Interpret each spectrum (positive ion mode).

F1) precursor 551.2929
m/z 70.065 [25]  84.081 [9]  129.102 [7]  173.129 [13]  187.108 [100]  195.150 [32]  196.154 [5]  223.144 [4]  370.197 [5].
Small ions: 173.129 C8H17N2O2+, 129.102 C6H13N2O+, 84.081 C5H10N+, 70.065 C4H8N+. Often a marker: 70.065 (proline immonium); isomers are possible. Candidate ion formulas, none certain: C23H43N4O11+, score 0.27. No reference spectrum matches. RT 61 s.

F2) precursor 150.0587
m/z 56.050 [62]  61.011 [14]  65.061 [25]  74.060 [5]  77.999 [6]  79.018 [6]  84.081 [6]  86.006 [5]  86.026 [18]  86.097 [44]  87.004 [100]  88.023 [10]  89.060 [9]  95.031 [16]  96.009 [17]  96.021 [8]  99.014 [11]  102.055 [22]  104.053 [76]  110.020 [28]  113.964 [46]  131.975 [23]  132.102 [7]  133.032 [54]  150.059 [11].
Neutral losses: NH3 to 133.032, CH2O2 to 104.053, CH4S to 102.055. Composition C5H12NO2S+; not identified further. Estimated probability 0.94. RT 51 s.

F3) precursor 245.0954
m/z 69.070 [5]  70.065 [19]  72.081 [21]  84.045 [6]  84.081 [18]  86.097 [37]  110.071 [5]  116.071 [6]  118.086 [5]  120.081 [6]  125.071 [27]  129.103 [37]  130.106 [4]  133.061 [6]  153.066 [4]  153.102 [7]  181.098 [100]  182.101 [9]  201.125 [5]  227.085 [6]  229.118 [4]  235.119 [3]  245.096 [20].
Best ion formula, uncertain: C10H17N2O3S+. This spectrum alone may not be enough to confirm it. Estimated probability 0.77. RT 55 s.

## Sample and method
Source: Staphylococcus aureus
Acquired on: Q Exactive
Preparation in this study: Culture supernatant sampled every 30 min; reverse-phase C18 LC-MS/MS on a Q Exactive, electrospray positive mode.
Run details: strain: USA300; material: culture supernatant; method: C18 reverse phase, positive ESI, Q Exactive; time: 60 min; medium: RPMI + 10% LB
Title: U01 Staphylococcus Aureus USA300 Orbitrap Tandem MS
